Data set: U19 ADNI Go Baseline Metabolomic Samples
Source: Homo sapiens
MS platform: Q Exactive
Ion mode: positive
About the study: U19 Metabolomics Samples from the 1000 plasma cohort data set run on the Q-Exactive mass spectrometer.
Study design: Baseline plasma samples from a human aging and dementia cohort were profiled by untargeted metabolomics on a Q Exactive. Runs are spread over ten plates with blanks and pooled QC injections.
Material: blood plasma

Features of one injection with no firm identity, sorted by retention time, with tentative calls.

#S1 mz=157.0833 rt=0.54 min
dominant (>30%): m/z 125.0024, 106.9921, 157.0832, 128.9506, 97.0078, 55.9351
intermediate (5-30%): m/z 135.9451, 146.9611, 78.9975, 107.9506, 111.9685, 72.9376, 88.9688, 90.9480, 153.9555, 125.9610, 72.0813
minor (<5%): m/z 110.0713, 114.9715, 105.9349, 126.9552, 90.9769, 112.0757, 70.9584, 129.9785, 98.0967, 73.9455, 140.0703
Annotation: The ion is C6H14NaO3+. Another ion of the same compound would help confirm this. Some main peaks are unassigned, so the spectrum may be mixed.

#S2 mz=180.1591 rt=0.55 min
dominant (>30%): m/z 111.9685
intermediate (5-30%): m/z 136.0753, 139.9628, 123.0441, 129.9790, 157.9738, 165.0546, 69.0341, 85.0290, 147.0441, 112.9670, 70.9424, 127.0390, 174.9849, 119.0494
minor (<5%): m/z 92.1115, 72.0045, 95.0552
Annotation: Likely inorganic or metal-containing ion. This scan alone may not settle the call.

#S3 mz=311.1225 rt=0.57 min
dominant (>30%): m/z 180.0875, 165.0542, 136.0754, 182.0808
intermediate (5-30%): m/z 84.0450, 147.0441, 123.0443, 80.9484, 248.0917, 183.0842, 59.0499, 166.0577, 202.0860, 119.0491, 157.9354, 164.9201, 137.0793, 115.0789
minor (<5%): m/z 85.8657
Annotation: [M+H]+ of C14H18N2O6: Glutamyltyrosine, NC(CCC(=O)NC(Cc1ccc(O)cc1)C(=O)O)C(=O)O.
Candidates for C14H18N2O6 [M+H]+, with the chance of each: 91% Glutamyltyrosine, NC(CCC(=O)NC(Cc1ccc(O)cc1)C(=O)O)C(=O)O; 9% other
Fragment ions: 248.0917 C13H14NO4+ (loss of CH5NO2); 202.0860 C12H12NO2+ (loss of C2H7NO4); 182.0808 C9H12NO3+ (loss of C5H7NO3); 165.0542 C9H9O3+ (loss of C5H10N2O3); 147.0441 C9H7O2+ (loss of C5H12N2O4); 136.0754 C8H10NO+ tyrosine immonium; 123.0443 C7H7O2+ (loss of C7H12N2O4); 119.0491 C8H7O+ (loss of C6H12N2O5); 84.0450 C4H6NO+; 59.0499 C3H7O+
